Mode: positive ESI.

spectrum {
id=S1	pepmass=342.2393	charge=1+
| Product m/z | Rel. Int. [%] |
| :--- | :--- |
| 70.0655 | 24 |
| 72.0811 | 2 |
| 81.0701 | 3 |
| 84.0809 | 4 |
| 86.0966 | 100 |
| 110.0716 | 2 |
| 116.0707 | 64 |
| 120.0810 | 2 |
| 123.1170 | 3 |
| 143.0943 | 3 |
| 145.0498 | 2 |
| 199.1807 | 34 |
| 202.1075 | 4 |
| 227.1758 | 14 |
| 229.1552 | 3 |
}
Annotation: Tentatively Ile-Ile-Pro, CCC(C)C(N)C(=O)NC(C(=O)N1CCCC1C(=O)O)C(C)CC or a related isomer (C17H31N3O4, [M+H]+). Class: Carboxylic acids and derivatives. (p = 0.53). Eluted at 7.9 min.
Peaks: 227.1758 C12H23N2O2+ (C5H9NO2 lost); 202.1075 C9H16NO4+ (C8H16N2 lost); 199.1807 C11H23N2O+ (C6H9NO3 lost); 116.0707 C5H10NO2+; 86.0966 C5H12N+; 70.0655 C4H8N+
Chance of each structure for C17H31N3O4 [M+H]+: Ile-Ile-Pro, CCC(C)C(N)C(=O)NC(C(=O)N1CCCC1C(=O)O)C(C)CC, p=25%; Ile-Leu-Pro, CCC(C)C(N)C(=O)NC(CC(C)C)C(=O)N1CCCC1C(=O)O, p=8%; Leu-Ile-Pro, CCC(C)C(NC(=O)C(N)CC(C)C)C(=O)N1CCCC1C(=O)O, p=5%; Leu-Leu-Pro, CC(C)CC(N)C(=O)NC(CC(C)C)C(=O)N1CCCC1C(=O)O, p=5%; not listed, p=57%

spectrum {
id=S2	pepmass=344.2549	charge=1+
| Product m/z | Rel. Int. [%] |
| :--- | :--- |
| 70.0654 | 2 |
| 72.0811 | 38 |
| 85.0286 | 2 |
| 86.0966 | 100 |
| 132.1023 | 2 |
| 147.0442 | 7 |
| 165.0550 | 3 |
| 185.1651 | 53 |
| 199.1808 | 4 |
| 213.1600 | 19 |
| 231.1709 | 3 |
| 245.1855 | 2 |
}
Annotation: Tentatively Val-Leu-Ile, CCC(C)C(NC(=O)C(CC(C)C)NC(=O)C(N)C(C)C)C(=O)O or a related isomer (C17H33N3O4, [M+H]+). Class: Polypeptides. (p = 0.52). Eluted at 8.1 min.
Peaks: 213.1600 C11H21N2O2+ (C6H13NO2 lost); 185.1651 C10H21N2O+ (C7H13NO3 lost); 147.0442 C9H7O2+ (C8H27N3O2 lost); 86.0966 C5H12N+; 72.0811 C4H10N+
Chance of each structure for C17H33N3O4 [M+H]+: Val-Ile-Ile, CCC(C)C(NC(=O)C(NC(=O)C(N)C(C)C)C(C)CC)C(=O)O, p=6%; Val-Ile-Leu, CCC(C)C(NC(=O)C(N)C(C)C)C(=O)NC(CC(C)C)C(=O)O, p=4%; Val-Leu-Ile, CCC(C)C(NC(=O)C(CC(C)C)NC(=O)C(N)C(C)C)C(=O)O, p=3%; not listed, p=87%

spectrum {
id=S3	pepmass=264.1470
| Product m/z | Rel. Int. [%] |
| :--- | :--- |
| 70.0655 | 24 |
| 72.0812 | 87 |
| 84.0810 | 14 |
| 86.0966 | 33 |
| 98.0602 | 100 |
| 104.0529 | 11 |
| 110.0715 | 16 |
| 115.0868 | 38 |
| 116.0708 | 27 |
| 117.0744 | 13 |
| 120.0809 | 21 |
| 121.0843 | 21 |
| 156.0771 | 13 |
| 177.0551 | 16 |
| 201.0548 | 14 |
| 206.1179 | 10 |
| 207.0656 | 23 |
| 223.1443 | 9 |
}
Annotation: By mass alone: 156.0771 C6H10N3O2+, 120.0809 C8H10N+, 116.0708 C5H10NO2+, 115.0868 C5H11N2O+, 110.0715 C5H8N3+, 98.0602 C5H8NO+, 86.0966 C5H12N+, 84.0810 C5H10N+, 72.0812 C4H10N+, 70.0655 C4H8N+. Possible markers: 120.0809 (phenylalanine immonium), 110.0715 (histidine immonium), 86.0966 (leucine or isoleucine immonium). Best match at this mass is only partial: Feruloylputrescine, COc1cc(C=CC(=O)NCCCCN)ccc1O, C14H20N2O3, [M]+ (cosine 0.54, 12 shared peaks). Eluted at 7.7 min.

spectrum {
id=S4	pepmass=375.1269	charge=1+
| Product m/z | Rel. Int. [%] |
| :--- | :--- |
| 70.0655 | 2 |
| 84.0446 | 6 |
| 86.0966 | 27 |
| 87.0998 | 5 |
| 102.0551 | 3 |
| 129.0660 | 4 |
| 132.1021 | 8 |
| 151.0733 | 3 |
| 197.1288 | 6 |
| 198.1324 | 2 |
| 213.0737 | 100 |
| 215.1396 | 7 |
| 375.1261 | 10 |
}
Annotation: Precursor loses C6H10O5 to 213.0737. By mass alone: 132.1021 C6H14NO2+, 86.0966 C5H12N+, 84.0446 C4H6NO+. Possible markers: 86.0966 (leucine or isoleucine immonium). Eluted at 8.0 min.

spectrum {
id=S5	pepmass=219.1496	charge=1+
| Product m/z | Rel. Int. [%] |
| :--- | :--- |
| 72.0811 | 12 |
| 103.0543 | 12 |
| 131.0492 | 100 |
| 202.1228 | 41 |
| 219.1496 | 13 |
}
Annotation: Tentatively Cinnamoyl putrescin, NCCCCNC(=O)C=Cc1ccccc1 (C13H18N2O, [M+H]+). Class: Cinnamic acids and derivatives. (p = 0.67). Eluted at 8.0 min.
Peaks: 219.1496 C13H19N2O+ precursor; 202.1228 C13H16NO+ (NH3 lost); 131.0492 C9H7O+ (C4H12N2 lost); 103.0543 C8H7+ (C5H12N2O lost); 72.0811 C4H10N+ (C9H9NO lost)
Chance of each structure for C13H18N2O [M+H]+: Cinnamoyl putrescin, NCCCCNC(=O)C=Cc1ccccc1, p=67%; not listed, p=33%

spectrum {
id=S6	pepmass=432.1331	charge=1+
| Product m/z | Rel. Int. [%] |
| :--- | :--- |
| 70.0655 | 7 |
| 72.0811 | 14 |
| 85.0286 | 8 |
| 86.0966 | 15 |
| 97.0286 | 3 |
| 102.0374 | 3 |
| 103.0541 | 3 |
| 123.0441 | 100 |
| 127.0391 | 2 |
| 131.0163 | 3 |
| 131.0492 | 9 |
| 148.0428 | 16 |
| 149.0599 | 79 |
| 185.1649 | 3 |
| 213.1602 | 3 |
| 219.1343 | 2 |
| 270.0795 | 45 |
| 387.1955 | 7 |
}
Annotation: Ion formula probably C18H26NO9S+. (p = 0.54). Eluted at 7.7 min.
Peaks: 270.0795 C12H16NO4S+ (C6H10O5 lost); 149.0599 C9H9O2+; 148.0428 C5H10NO2S+; 131.0492 C9H7O+; 123.0441 C7H7O2+; 86.0966 C5H12N+; 85.0286 C4H5O2+; 72.0811 C4H10N+; 70.0655 C4H8N+

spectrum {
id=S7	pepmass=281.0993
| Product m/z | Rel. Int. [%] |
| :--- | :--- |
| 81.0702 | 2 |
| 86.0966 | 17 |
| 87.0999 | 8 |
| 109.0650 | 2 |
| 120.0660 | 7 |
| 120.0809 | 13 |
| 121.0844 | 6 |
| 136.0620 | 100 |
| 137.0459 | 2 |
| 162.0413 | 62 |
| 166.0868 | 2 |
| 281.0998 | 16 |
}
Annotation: Tentatively 3-hydroxy-2-(7H-purin-6-ylcarbamoylamino)butanoic acid, CC(O)C(NC(=O)Nc1ncnc2nc[nH]c12)C(=O)O (C10H12N6O4, [M+H]+). This scan alone may not settle the call. (p = 0.57). Eluted at 8.1 min.
Peaks: 281.0998 C10H13N6O4+ precursor; 162.0413 C6H4N5O+ (C4H9NO3 lost); 136.0620 C5H6N5+ (C5H7NO4 lost); 120.0660 C4H10NO3+ (C6H3N5O lost)
Chance of each structure for C10H12N6O4 [M+H]+: 3-hydroxy-2-(7H-purin-6-ylcarbamoylamino)butanoic acid, CC(O)C(NC(=O)Nc1ncnc2nc[nH]c12)C(=O)O, p=57%; not listed, p=43%

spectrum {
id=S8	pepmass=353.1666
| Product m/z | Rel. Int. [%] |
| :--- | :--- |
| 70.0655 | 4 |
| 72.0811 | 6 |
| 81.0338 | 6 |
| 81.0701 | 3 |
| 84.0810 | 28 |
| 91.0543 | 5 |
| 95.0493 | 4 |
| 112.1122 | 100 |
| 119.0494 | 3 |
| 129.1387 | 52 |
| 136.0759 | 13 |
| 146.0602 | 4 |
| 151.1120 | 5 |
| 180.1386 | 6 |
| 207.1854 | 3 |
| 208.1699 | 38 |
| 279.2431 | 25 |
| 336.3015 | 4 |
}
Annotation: By mass alone: 151.1120 C10H15O+, 136.0759 C8H10NO+, 129.1387 C7H17N2+, 112.1122 C7H14N+, 84.0810 C5H10N+, 81.0338 C5H5O+, 72.0811 C4H10N+. Possible markers: 84.0810 (lysine or pipecolate immonium). Eluted at 7.8 min.

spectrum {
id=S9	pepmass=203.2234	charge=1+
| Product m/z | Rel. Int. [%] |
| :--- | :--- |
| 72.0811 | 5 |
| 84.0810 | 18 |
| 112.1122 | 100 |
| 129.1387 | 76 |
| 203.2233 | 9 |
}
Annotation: Spermine, NCCCNCCCCNCCCN; C10H26N4, [M+H]+. No standard was run. Some main peaks are unassigned, so the spectrum may be mixed. Eluted at 7.8 min.

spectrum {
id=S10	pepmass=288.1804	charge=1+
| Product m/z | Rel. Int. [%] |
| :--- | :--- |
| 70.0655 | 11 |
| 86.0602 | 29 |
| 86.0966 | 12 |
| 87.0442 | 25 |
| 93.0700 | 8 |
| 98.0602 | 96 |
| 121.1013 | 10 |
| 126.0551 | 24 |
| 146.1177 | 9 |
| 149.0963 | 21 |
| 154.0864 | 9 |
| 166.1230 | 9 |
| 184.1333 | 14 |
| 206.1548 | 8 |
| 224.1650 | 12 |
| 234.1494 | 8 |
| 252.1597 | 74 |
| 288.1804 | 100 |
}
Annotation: C14H26NO5+; most likely C14H25NO5 as [M+H]+. No structure assigned. (p = 0.88). Eluted at 7.9 min.
Peaks: 288.1804 C14H26NO5+ precursor; 252.1597 C14H22NO3+ (2 H2O lost); 234.1494 C14H20NO2+ (3 H2O lost); 224.1650 C13H22NO2+ (CH2O2 + H2O lost); 206.1548 C13H20NO+ (CH6O4 lost); 184.1333 C10H18NO2+ (C4H8O3 lost); 166.1230 C10H16NO+ (C4H10O4 lost); 154.0864 C8H12NO2+ (C6H14O3 lost); 149.0963 C10H13O+ (C4H13NO4 lost); 146.1177 C7H16NO2+ (C7H10O3 lost); 126.0551 C6H8NO2+ (C8H18O3 lost); 121.1013 C9H13+ (C5H13NO5 lost); 98.0602 C5H8NO+ (C9H18O4 lost); 93.0700 C7H9+ (C7H17NO5 lost); 87.0442 C4H7O2+; 86.0966 C5H12N+; 86.0602 C4H8NO+; 70.0655 C4H8N+

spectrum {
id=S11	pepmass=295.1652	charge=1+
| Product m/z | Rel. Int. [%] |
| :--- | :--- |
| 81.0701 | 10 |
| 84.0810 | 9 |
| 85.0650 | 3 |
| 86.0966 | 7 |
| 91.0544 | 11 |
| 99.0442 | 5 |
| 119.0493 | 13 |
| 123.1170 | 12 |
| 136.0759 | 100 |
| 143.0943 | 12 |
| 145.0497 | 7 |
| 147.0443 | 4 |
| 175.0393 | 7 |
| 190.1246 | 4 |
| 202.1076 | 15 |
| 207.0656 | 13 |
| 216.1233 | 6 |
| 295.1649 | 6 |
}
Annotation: [M+H]+ of C15H22N2O4; probably H-Tyr-Leu-OH, CC(C)CC(NC(=O)C(N)Cc1ccc(O)cc1)C(=O)O or a near isomer. Class: Carboxylic acids and derivatives. (p = 0.83). Eluted at 7.7 min.
Peaks: 295.1649 C15H23N2O4+ precursor; 216.1233 C10H18NO4+ (C5H5N lost); 207.0656 C11H11O4+ (C4H12N2 lost); 202.1076 C9H16NO4+ (C6H7N lost); 145.0497 C6H9O4+ (C9H14N2 lost); 136.0759 C8H10NO+ (C7H13NO3 lost); 123.1170 C9H15+ (C6H8N2O4 lost); 119.0493 C8H7O+ (C7H16N2O3 lost); 99.0442 C5H7O2+ (C10H16N2O2 lost); 91.0544 C7H7+; 86.0966 C5H12N+; 84.0810 C5H10N+; 81.0701 C6H9+
Chance of each structure for C15H22N2O4 [M+H]+: H-Tyr-Ile-OH, CCC(C)C(NC(=O)C(N)Cc1ccc(O)cc1)C(=O)O, p=9%; H-Tyr-Leu-OH, CC(C)CC(NC(=O)C(N)Cc1ccc(O)cc1)C(=O)O, p=8%; not listed, p=83%

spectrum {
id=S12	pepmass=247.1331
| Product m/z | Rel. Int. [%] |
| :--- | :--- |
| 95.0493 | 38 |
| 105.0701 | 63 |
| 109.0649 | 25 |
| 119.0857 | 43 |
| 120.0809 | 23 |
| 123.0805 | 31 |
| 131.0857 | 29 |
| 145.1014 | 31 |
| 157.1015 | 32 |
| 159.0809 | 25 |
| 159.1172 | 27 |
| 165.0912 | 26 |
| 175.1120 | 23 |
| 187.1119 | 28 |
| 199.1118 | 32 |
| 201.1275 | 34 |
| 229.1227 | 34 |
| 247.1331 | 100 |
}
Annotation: Precursor loses H2O to 229.1227, CH2O2 to 201.1275, C2H4O2 to 187.1119. By mass alone: 159.1172 C12H15+, 157.1015 C12H13+, 145.1014 C11H13+, 131.0857 C10H11+, 123.0805 C8H11O+, 119.0857 C9H11+, 109.0649 C7H9O+, 105.0701 C8H9+, 95.0493 C6H7O+. Eluted at 7.9 min.

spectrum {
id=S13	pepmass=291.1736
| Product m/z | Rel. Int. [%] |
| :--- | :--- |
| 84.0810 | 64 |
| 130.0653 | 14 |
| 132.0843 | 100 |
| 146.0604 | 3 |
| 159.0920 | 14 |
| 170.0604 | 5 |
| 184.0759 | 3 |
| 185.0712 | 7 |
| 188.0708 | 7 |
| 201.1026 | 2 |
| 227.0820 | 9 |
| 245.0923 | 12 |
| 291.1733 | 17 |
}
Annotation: C13H27N2O3S+; most likely C13H26N2O3S as [M+H]+. No structure assigned. Class: Carboxylic acids and derivatives. This scan alone may not settle the call. (p = 0.93). Eluted at 7.8 min.
Peaks: 291.1733 C13H27N2O3S+ precursor; 159.0920 C10H11N2+ (C3H16O3S lost); 132.0843 C6H14NS+ (C7H13NO3 lost); 130.0653 C9H8N+ (C4H19NO3S lost); 84.0810 C5H10N+

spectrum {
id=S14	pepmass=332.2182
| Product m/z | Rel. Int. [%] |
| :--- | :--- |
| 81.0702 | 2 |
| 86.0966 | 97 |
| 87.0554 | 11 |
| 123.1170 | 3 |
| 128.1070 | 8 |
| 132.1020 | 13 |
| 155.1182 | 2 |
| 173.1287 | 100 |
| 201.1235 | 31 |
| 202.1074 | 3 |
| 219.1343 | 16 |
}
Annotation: Tentatively Leu-Ser-Ile, CCC(C)C(NC(=O)C(CO)NC(=O)C(N)CC(C)C)C(=O)O or a related isomer (C15H29N3O5, [M+H]+). (p = 0.51). Eluted at 8.0 min.
Peaks: 219.1343 C9H19N2O4+ (C6H11NO lost); 201.1235 C9H17N2O3+ (C6H13NO2 lost); 173.1287 C8H17N2O2+ (C7H13NO3 lost); 132.1020 C6H14NO2+; 128.1070 C7H14NO+; 87.0554 C3H7N2O+; 86.0966 C5H12N+
Chance of each structure for C15H29N3O5 [M+H]+: Ile-Ser-Ile, CCC(C)C(N)C(=O)NC(CO)C(=O)NC(C(=O)O)C(C)CC, p=11%; Leu-Ser-Leu, CC(C)CC(N)C(=O)NC(CO)C(=O)NC(CC(C)C)C(=O)O, p=6%; Ile-Ser-Leu, CCC(C)C(N)C(=O)NC(CO)C(=O)NC(CC(C)C)C(=O)O, p=4%; Leu-Ser-Ile, CCC(C)C(NC(=O)C(CO)NC(=O)C(N)CC(C)C)C(=O)O, p=4%; not listed, p=75%

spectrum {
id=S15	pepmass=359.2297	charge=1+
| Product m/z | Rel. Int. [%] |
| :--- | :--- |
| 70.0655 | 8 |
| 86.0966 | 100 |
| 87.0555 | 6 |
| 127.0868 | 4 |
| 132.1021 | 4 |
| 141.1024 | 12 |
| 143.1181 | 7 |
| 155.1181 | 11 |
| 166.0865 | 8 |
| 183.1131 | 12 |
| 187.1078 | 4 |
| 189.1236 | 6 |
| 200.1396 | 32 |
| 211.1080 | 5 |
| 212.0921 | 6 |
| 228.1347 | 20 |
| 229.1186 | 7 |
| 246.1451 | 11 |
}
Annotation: Tentatively Leu-Asn-Ile, CCC(C)C(NC(=O)C(CC(N)=O)NC(=O)C(N)CC(C)C)C(=O)O or a related isomer (C16H30N4O5, [M+H]+). (p = 0.52). Eluted at 8.0 min.
Peaks: 246.1451 C10H20N3O4+ (C6H11NO lost); 229.1186 C10H17N2O4+ (C6H14N2O lost); 228.1347 C10H18N3O3+ (C6H13NO2 lost); 212.0921 C10H14NO4+ (C6H17N3O lost); 211.1080 C10H15N2O3+ (C6H16N2O2 lost); 200.1396 C9H18N3O2+ (C7H13NO3 lost); 189.1236 C8H17N2O3+ (C8H14N2O2 lost); 183.1131 C9H15N2O2+ (C7H16N2O3 lost); 166.0865 C9H12NO2+ (C7H19N3O3 lost); 155.1181 C8H15N2O+; 143.1181 C7H15N2O+; 141.1024 C7H13N2O+; 127.0868 C6H11N2O+; 87.0555 C3H7N2O+; 86.0966 C5H12N+; 70.0655 C4H8N+
Chance of each structure for C16H30N4O5 [M+H]+: Leu-Asn-Ile, CCC(C)C(NC(=O)C(CC(N)=O)NC(=O)C(N)CC(C)C)C(=O)O, p=17%; Ile-Asn-Ile, CCC(C)C(N)C(=O)NC(CC(N)=O)C(=O)NC(C(=O)O)C(C)CC, p=12%; Ile-Asn-Leu, CCC(C)C(N)C(=O)NC(CC(N)=O)C(=O)NC(CC(C)C)C(=O)O, p=7%; Leu-Asn-Leu, CC(C)CC(N)C(=O)NC(CC(N)=O)C(=O)NC(CC(C)C)C(=O)O, p=6%; not listed, p=58%

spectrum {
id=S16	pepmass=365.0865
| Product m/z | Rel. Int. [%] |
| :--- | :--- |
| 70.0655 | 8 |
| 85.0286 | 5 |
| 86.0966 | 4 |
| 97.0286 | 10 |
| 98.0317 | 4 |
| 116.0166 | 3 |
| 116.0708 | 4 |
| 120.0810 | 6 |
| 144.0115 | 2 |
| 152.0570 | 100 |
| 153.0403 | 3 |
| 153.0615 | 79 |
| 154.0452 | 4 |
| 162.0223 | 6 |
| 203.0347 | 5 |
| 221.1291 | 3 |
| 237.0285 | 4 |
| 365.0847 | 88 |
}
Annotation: Ion formula probably C15H18NaO9+. This ion alone may not settle the call. Eluted at 8.0 min.

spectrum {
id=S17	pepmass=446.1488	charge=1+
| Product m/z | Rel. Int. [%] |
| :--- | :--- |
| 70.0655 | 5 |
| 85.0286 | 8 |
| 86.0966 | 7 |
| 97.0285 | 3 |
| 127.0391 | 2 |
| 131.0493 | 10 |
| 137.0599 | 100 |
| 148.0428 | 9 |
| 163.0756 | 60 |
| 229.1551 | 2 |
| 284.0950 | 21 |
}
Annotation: Precursor loses C6H10O5 to 284.0950. By mass alone: 86.0966 C5H12N+, 85.0286 C4H5O2+, 70.0655 C4H8N+. Tentative formulas, best first: C19H28NO9S+ (score 0.39, explains 93%). Eluted at 7.7 min.

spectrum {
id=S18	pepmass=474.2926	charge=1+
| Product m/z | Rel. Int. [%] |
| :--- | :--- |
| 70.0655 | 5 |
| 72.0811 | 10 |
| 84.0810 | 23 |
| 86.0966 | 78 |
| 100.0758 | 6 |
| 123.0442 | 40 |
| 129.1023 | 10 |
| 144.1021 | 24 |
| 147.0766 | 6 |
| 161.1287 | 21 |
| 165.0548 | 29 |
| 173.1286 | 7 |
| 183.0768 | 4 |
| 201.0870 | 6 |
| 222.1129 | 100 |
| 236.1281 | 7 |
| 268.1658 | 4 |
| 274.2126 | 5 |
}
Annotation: C21H40N5O7+; most likely C21H39N5O7 as [M+H]+. No structure assigned. (p = 0.86). Eluted at 7.8 min.
Peaks: 274.2126 C13H28N3O3+; 268.1658 C13H22N3O3+; 236.1281 C13H18NO3+; 222.1129 C12H16NO3+; 201.0870 C8H13N2O4+; 173.1286 C8H17N2O2+; 165.0548 C9H9O3+; 161.1287 C7H17N2O2+; 147.0766 C5H11N2O3+; 144.1021 C7H14NO2+; 129.1023 C6H13N2O+; 123.0442 C7H7O2+; 100.0758 C5H10NO+; 86.0966 C5H12N+; 84.0810 C5H10N+; 72.0811 C4H10N+; 70.0655 C4H8N+

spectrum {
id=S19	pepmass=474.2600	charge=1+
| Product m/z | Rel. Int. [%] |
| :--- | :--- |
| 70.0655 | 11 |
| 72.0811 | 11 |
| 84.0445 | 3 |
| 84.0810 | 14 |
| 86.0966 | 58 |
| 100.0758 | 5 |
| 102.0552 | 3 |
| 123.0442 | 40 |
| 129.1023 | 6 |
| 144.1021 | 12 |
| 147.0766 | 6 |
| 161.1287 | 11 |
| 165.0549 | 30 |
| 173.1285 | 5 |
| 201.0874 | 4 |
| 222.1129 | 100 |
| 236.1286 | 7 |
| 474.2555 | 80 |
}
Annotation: Tentative formulas, best first: C25H36N3O6+ (score 0.84, explains 100%). If right, neutral C25H35N3O6, [M+H]+. Under C25H36N3O6+: assigned ions: 236.1286 C13H18NO3+, 222.1129 C12H16NO3+, 173.1285 C8H17N2O2+, 165.0549 C9H9O3+, 161.1287 C7H17N2O2+, 147.0766 C5H11N2O3+, 144.1021 C7H14NO2+, 129.1023 C6H13N2O+, 123.0442 C7H7O2+, 100.0758 C5H10NO+, 86.0966 C5H12N+, 84.0810 C5H10N+, 72.0811 C4H10N+, 70.0655 C4H8N+. Eluted at 7.8 min.

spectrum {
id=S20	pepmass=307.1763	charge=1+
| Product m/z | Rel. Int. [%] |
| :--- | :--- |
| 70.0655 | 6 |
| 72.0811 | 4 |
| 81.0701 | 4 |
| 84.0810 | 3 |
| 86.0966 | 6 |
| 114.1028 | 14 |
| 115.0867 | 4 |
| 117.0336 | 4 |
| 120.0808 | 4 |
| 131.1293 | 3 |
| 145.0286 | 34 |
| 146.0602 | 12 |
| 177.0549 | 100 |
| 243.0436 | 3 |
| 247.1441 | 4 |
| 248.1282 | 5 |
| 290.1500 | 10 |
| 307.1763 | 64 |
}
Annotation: [M+H]+ of C15H22N4O3, probably Feruloyl agmatine, COc1cc(C=CC(=O)NCCCCNC(=N)N)ccc1O. Class: Cinnamic acids and derivatives. (p = 0.76). Eluted at 7.9 min.
Peaks: 307.1763 C15H23N4O3+ precursor; 290.1500 C15H20N3O3+ (NH3 lost); 248.1282 C14H18NO3+ (*CCCCNC(=O)C=Cc1ccc(O)c(OC)c1); 247.1441 C14H19N2O2+ (CH4N2O lost); 177.0549 C10H9O3+ feruloyl acylium; 146.0602 C9H8NO+ (C6H15N3O2 lost); 145.0286 C9H5O2+ (C6H18N4O lost); 120.0808 C8H10N+ (C7H13N3O3 lost); 117.0336 C8H5O+ (C7H18N4O2 lost); 115.0867 C5H11N2O+ (C10H12N2O2 lost); 114.1028 C5H12N3+ (*CCCCNC(=N)N); 86.0966 C5H12N+; 72.0811 C4H10N+; 70.0655 C4H8N+
Chance of each structure for C15H22N4O3 [M+H]+: Feruloyl agmatine, COc1cc(C=CC(=O)NCCCCNC(=N)N)ccc1O, p=76%; not listed, p=24%

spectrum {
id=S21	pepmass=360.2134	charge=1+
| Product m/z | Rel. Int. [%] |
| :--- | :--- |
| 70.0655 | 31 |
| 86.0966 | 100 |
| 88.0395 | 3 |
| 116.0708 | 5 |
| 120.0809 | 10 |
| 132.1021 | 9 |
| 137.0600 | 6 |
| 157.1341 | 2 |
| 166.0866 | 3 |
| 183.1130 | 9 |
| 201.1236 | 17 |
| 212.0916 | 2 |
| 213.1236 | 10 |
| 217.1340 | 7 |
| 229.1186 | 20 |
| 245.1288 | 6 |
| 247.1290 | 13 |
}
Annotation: Tentatively Leu-Asp-Ile, CCC(C)C(NC(=O)C(CC(=O)O)NC(=O)C(N)CC(C)C)C(=O)O or a related isomer (C16H29N3O6, [M+H]+). (p = 0.51). Eluted at 8.0 min.
Peaks: 247.1290 C10H19N2O5+ (C6H11NO lost); 245.1288 C14H17N2O2+ (C2H13NO4 lost); 229.1186 C10H17N2O4+ (C6H13NO2 lost); 217.1340 C13H17N2O+ (C3H13NO5 lost); 213.1236 C10H17N2O3+ (C6H13NO3 lost); 201.1236 C9H17N2O3+ (C7H13NO3 lost); 183.1130 C9H15N2O2+ (C7H15NO4 lost); 137.0600 C8H9O2+; 132.1021 C6H14NO2+; 120.0809 C8H10N+; 116.0708 C5H10NO2+; 86.0966 C5H12N+; 70.0655 C4H8N+
Chance of each structure for C16H29N3O6 [M+H]+: Ile-Asp-Ile, CCC(C)C(N)C(=O)NC(CC(=O)O)C(=O)NC(C(=O)O)C(C)CC, p=13%; Leu-Asp-Ile, CCC(C)C(NC(=O)C(CC(=O)O)NC(=O)C(N)CC(C)C)C(=O)O, p=8%; Ile-Asp-Leu, CCC(C)C(N)C(=O)NC(CC(=O)O)C(=O)NC(CC(C)C)C(=O)O, p=6%; Leu-Asp-Leu, CC(C)CC(N)C(=O)NC(CC(=O)O)C(=O)NC(CC(C)C)C(=O)O, p=6%; not listed, p=67%

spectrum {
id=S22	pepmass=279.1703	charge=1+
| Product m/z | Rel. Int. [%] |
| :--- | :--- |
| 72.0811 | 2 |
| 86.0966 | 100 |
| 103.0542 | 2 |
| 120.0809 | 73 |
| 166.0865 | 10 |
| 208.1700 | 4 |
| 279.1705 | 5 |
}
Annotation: Tentatively H-Leu-Phe-OH, CC(C)CC(N)C(=O)NC(Cc1ccccc1)C(=O)O or a related isomer (C15H22N2O3, [M+H]+). Class: Carboxylic acids and derivatives. (p = 0.53). Eluted at 8.1 min.
Peaks: 279.1705 C15H23N2O3+ precursor; 166.0865 C9H12NO2+ (C6H11NO lost); 120.0809 C8H10N+ (C7H13NO3 lost); 86.0966 C5H12N+ (C10H11NO3 lost)
Chance of each structure for C15H22N2O3 [M+H]+: H-Leu-Phe-OH, CC(C)CC(N)C(=O)NC(Cc1ccccc1)C(=O)O, p=53%; H-Ile-Phe, CCC(C)C(N)C(=O)NC(Cc1ccccc1)C(=O)O, p=6%; not listed, p=41%

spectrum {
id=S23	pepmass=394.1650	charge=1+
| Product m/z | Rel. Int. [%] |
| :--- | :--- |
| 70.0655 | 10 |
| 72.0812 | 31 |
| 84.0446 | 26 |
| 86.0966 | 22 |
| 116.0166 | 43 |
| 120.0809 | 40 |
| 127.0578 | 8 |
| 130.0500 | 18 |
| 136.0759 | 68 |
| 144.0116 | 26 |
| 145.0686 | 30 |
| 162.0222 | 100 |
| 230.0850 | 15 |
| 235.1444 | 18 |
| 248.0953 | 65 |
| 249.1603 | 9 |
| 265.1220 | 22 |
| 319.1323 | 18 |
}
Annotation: Tentatively NC(CCC(=O)NC(CSCCCCCO)C(=O)NCC(=O)O)C(=O)O or a related isomer (C15H27N3O7S, [M+H]+). Class: Carboxylic acids and derivatives. (p = 0.52). Eluted at 8.0 min.
Peaks: 319.1323 C13H23N2O5S+ (C2H5NO2 lost); 265.1220 C10H21N2O4S+ (C5H7NO3 lost); 249.1603 C14H21N2O2+ (CH7NO5S lost); 248.0953 C10H18NO4S+ (C5H10N2O3 lost); 235.1444 C13H19N2O2+ (C2H9NO5S lost); 230.0850 C10H16NO3S+ (C5H12N2O4 lost); 162.0222 C5H8NO3S+; 145.0686 C7H13OS+; 144.0116 C5H6NO2S+; 136.0759 C8H10NO+; 130.0500 C5H8NO3+; 127.0578 C7H11S+; 120.0809 C8H10N+; 116.0166 C4H6NOS+; 86.0966 C5H12N+; 84.0446 C4H6NO+; 72.0812 C4H10N+; 70.0655 C4H8N+
Chance of each structure for C15H27N3O7S [M+H]+: NC(CCC(=O)NC(CSCCCCCO)C(=O)NCC(=O)O)C(=O)O, p=16%; CC(C)(CCO)SCC(NC(=O)CCC(N)C(=O)O)C(=O)NCC(=O)O, p=8%; CCCC(O)CSCC(NC(=O)CCC(N)C(=O)O)C(=O)NCC(=O)O, p=4%; not listed, p=72%

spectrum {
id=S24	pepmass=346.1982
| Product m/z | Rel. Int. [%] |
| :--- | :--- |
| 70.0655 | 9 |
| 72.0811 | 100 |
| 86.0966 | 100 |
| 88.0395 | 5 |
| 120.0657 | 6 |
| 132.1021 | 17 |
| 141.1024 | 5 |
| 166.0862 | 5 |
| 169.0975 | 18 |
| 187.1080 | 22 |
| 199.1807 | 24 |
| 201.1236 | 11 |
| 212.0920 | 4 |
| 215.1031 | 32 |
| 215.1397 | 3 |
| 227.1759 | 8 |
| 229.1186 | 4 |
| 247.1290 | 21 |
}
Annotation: Tentatively Val-Asp-Ile, CCC(C)C(NC(=O)C(CC(=O)O)NC(=O)C(N)C(C)C)C(=O)O or a related isomer (C15H27N3O6, [M+H]+). Class: Polypeptides. (p = 0.52). Eluted at 7.8 min.
Peaks: 247.1290 C10H19N2O5+ (C5H9NO lost); 229.1186 C10H17N2O4+ (C5H11NO2 lost); 227.1759 C12H23N2O2+ (C3H5NO4 lost); 215.1031 C9H15N2O4+ (C6H13NO2 lost); 201.1236 C9H17N2O3+ (C6H11NO3 lost); 199.1807 C11H23N2O+ (C4H5NO5 lost); 187.1080 C8H15N2O3+ (C7H13NO3 lost); 169.0975 C8H13N2O2+ (C7H15NO4 lost); 166.0862 C9H12NO2+ (C6H16N2O4 lost); 141.1024 C7H13N2O+; 132.1021 C6H14NO2+; 120.0657 C4H10NO3+; 88.0395 C3H6NO2+; 86.0966 C5H12N+; 72.0811 C4H10N+; 70.0655 C4H8N+
Chance of each structure for C15H27N3O6 [M+H]+: Val-Asp-Ile, CCC(C)C(NC(=O)C(CC(=O)O)NC(=O)C(N)C(C)C)C(=O)O, p=15%; Val-Asp-Leu, CC(C)CC(NC(=O)C(CC(=O)O)NC(=O)C(N)C(C)C)C(=O)O, p=6%; not listed, p=79%

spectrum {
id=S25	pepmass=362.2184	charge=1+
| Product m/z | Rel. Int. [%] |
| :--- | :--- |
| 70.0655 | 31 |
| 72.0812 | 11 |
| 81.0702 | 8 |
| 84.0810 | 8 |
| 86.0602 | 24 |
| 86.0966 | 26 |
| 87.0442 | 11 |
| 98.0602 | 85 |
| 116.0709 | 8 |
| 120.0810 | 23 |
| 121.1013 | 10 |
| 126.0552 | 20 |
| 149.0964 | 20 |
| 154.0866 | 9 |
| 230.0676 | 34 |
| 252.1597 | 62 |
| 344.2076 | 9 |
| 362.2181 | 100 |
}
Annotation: Precursor loses H2O to 344.2076. By mass alone: 154.0866 C8H12NO2+, 149.0964 C10H13O+, 126.0552 C6H8NO2+, 121.1013 C9H13+, 120.0810 C8H10N+, 116.0709 C5H10NO2+, 98.0602 C5H8NO+, 87.0442 C4H7O2+, 86.0966 C5H12N+, 86.0602 C4H8NO+, 84.0810 C5H10N+, 81.0702 C6H9+, 72.0812 C4H10N+, 70.0655 C4H8N+. Possible markers: 120.0810 (phenylalanine immonium), 86.0966 (leucine or isoleucine immonium), 70.0655 (proline immonium). Eluted at 7.8 min.

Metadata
Study organism: Solanum lycopersicum
Acquired on: Q Exactive
Study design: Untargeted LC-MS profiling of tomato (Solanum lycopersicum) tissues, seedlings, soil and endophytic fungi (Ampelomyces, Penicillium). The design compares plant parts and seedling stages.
Extract: methanol-water (1:1)
Method: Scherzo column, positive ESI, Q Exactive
Title: Tomato Endophyte Positive Mode
Keywords: Tomato, Endophyte
Accession: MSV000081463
